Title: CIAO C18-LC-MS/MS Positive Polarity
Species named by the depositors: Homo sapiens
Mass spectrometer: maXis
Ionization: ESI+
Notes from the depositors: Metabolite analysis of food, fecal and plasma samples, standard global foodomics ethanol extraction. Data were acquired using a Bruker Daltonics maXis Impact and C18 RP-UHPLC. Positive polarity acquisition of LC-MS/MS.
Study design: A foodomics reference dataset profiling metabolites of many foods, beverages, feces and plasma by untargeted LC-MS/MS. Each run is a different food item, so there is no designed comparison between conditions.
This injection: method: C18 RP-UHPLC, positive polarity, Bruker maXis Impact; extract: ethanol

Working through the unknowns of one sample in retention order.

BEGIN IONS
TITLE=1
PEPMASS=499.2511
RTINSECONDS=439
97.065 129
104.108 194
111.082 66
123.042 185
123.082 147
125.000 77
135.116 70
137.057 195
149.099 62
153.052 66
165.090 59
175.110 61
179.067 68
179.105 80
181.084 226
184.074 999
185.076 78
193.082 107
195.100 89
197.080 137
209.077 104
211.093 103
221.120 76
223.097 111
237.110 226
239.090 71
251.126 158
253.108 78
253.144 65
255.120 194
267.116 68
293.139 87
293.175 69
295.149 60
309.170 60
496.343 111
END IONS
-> Fragments with one fitting formula: 104.108 C5H14NO+, 97.065 C6H9O+. Possible markers: 104.108 (choline). No confident formula. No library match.

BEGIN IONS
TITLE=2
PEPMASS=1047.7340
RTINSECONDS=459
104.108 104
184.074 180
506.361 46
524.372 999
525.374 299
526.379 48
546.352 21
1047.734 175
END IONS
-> The ion is C52H109N2O14P2+. Much of the strong signal is not assigned to this ion.

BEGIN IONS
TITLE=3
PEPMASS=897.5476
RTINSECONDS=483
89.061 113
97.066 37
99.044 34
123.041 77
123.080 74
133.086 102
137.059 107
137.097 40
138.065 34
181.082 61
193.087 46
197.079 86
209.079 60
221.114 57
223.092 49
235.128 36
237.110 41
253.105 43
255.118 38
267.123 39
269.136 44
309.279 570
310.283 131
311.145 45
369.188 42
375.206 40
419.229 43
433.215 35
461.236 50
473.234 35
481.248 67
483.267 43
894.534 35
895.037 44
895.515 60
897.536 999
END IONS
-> Fragments with one fitting formula: 137.097 C9H13O+, 99.044 C5H7O2+. No confident formula. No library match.

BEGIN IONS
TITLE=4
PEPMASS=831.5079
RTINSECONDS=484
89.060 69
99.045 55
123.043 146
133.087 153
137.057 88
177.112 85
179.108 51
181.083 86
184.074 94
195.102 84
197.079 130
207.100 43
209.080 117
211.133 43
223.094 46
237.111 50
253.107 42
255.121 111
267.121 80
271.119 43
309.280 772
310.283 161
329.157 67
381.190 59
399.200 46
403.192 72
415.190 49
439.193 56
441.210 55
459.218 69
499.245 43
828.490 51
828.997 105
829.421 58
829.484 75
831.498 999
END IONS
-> Fragments with one fitting formula: 99.045 C5H7O2+, 89.060 C4H9O2+. No confident formula. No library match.

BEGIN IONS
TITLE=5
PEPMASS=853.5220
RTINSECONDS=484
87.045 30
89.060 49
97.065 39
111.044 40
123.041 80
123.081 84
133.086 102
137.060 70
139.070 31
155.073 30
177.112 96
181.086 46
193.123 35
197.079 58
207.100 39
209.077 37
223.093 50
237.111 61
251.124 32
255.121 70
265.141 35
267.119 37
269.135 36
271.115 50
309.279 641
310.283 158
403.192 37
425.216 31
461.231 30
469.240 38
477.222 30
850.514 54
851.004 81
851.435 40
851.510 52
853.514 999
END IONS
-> Fragments with one fitting formula: 133.086 C6H13O3+, 97.065 C6H9O+, 89.060 C4H9O2+. Possible markers: 133.086 (polyethylene glycol unit). No confident formula. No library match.

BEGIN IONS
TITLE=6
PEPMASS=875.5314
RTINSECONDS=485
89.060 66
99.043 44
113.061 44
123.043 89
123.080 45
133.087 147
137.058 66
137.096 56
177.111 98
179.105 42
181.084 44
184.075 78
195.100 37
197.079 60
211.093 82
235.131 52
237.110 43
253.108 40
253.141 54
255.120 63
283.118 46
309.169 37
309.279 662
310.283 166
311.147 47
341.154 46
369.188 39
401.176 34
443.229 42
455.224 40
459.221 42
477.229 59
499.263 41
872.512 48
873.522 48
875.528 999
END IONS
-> Fragments with one fitting formula: 133.087 C6H13O3+, 113.061 C6H9O2+, 89.060 C4H9O2+. Possible markers: 133.087 (polyethylene glycol unit). No confident formula. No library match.

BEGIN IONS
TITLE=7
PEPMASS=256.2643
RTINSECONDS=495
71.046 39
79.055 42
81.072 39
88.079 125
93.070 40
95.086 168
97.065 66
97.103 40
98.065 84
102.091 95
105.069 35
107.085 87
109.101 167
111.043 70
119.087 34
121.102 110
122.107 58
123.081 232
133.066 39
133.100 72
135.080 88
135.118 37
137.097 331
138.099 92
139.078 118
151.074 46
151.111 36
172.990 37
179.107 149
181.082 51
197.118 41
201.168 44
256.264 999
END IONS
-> The ion is C16H34NO+. This scan alone may not settle the call.

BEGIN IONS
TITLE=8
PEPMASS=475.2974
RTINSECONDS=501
81.070 53 C6H9+
95.088 71
97.068 54
115.076 82
123.042 146
123.081 94
137.057 121
137.097 59 C9H13O+
138.065 82
139.074 63
147.116 51
159.118 45 C12H15+
165.055 70
177.090 42
179.106 53
181.084 101
184.066 51
193.084 84
195.101 50
197.077 97
197.115 54
209.078 75
211.094 44
235.132 51
251.047 931 C12H12O4P+
252.049 102
255.122 126
307.110 999 C16H20O4P+
308.115 206
313.162 45
329.167 45
363.174 804 C20H28O4P+
364.177 217
417.294 47
419.232 88
473.359 41
END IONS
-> C28H44O4P+; most likely C28H43O4P as [M+H]+. No structure assigned. Confidence 0.87.
Candidates for C28H43O4P [M+H]+, with the chance of each: bis(2,4-ditert-butylphenyl) hydrogen phosphate, CC(C)(C)c1ccc(OP(=O)(O)Oc2ccc(C(C)(C)C)cc2C(C)(C)C)c(C(C)(C)C)c1 (44%); bis(2,6-ditert-butylphenyl) hydrogen phosphate, CC(C)(C)c1cccc(C(C)(C)C)c1OP(=O)(O)Oc1c(C(C)(C)C)cccc1C(C)(C)C (7%); bis(4-tert-butylphenyl) 2-ethylhexyl phosphate, CCCCC(CC)COP(=O)(Oc1ccc(C(C)(C)C)cc1)Oc1ccc(C(C)(C)C)cc1 (4%); CC(C)(C)CC(C)(C)c1ccc(OP(=O)(O)Oc2ccc(C(C)(C)CC(C)(C)C)cc2)cc1 (3%); other (42%)

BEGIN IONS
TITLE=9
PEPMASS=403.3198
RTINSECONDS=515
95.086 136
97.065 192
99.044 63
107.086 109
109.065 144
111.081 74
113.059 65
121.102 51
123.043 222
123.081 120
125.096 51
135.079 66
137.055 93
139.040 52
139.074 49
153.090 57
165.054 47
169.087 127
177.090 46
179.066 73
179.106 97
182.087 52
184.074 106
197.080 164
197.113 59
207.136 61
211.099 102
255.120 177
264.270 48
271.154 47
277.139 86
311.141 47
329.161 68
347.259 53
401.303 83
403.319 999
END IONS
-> Mass differences fit C4H8 to 347.259. Fragments with one fitting formula: 169.087 C9H13O3+, 139.040 C7H7O3+, 125.096 C8H13O+, 121.102 C9H13+, 111.081 C7H11O+, 107.086 C8H11+, 99.044 C5H7O2+, 95.086 C7H11+. No confident formula. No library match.

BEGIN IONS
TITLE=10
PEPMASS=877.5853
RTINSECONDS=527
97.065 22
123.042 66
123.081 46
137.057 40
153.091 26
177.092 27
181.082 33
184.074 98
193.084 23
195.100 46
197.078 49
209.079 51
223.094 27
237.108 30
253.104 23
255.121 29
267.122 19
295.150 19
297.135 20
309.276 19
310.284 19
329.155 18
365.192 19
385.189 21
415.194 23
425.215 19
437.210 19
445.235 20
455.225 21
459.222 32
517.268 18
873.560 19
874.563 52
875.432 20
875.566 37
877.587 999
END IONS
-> Fragments with one fitting formula: 97.065 C6H9O+. No confident formula. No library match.

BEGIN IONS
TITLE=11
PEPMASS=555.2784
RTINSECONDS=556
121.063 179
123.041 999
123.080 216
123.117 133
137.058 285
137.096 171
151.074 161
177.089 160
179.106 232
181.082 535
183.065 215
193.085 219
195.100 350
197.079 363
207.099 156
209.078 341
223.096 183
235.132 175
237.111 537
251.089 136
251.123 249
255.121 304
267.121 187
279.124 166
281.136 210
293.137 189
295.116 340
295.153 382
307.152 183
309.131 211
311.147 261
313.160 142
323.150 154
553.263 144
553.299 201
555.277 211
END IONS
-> Fragments with one fitting formula: 123.117 C9H15+. No confident formula. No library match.

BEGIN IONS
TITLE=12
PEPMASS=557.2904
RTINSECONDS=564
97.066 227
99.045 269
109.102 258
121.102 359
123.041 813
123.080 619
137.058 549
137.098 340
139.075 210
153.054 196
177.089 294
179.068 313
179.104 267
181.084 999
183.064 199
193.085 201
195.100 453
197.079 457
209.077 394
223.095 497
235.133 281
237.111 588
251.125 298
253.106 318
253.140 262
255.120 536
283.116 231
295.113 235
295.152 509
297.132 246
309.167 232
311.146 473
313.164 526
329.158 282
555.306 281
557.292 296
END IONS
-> Fragments with one fitting formula: 121.102 C9H13+, 109.102 C8H13+, 97.066 C6H9O+. No confident formula. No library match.

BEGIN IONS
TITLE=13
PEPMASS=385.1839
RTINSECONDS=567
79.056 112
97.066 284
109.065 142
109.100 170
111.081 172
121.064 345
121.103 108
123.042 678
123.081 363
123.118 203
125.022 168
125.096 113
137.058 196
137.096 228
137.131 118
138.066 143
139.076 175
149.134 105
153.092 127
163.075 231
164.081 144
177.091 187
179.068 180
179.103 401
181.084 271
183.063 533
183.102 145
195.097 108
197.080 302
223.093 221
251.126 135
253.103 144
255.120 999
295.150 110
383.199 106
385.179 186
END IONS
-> Fragments with one fitting formula: 153.092 C9H13O2+, 138.066 C6H8N3O+, 111.081 C7H11O+, 109.065 C7H9O+, 97.066 C6H9O+. No confident formula. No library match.

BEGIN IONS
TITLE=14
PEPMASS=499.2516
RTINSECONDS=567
97.065 228 C6H9O+
123.043 999
123.082 534
123.116 180
137.058 307
139.074 186 C6H12NaO2+
151.150 150
163.072 216
177.092 219 C11H13O2+
179.071 169 C10H11O3+
179.104 157
181.083 385
183.064 246 C7H12NaO4+
193.084 207 C9H14NaO3+
195.102 313
197.079 603
209.078 246
223.095 300 C10H16NaO4+
235.131 285 C12H20NaO3+
237.111 440
251.126 278 C12H20NaO4+
253.105 183 C11H18NaO5+
253.142 233 C12H22NaO4+
255.120 531
265.144 164 C15H21O4+
267.120 286
283.119 162 C14H19O6+
293.135 151
295.152 361 C14H24NaO5+
297.129 148
309.167 154
311.146 200
367.174 190 C17H28NaO7+
497.241 147
497.269 273
499.256 253 precursor
END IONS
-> C23H40NaO10+; most likely C23H40O10 as [M+Na]+. No structure assigned. This scan alone may not settle the call. Confidence 0.71.

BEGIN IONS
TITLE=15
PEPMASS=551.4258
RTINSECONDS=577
105.070 574 C8H9+
107.086 608 C8H11+
109.102 999 C8H13+
119.085 462 C9H11+
121.102 652 C9H13+
123.042 870
123.081 676
123.118 562 C9H15+
133.103 518
135.118 587 C10H15+
137.058 319
137.097 594 C9H13O+
143.087 334 C11H11+
145.102 997 C11H13+
147.118 432 C11H15+
151.147 375
157.101 408 C12H13+
159.117 806 C12H15+
161.132 416
165.090 465
171.116 405
173.133 674 C13H17+
175.148 742 C13H19+
179.068 561
179.106 337
181.086 502
197.080 386
197.133 348 C15H17+
209.080 584
211.094 317
237.109 386
249.110 325
251.128 367
267.120 320
295.115 394
295.154 400
END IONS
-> C40H55O+; most likely C40H54O as [M+H]+. No structure assigned. This scan alone may not settle the call. Confidence 0.76.
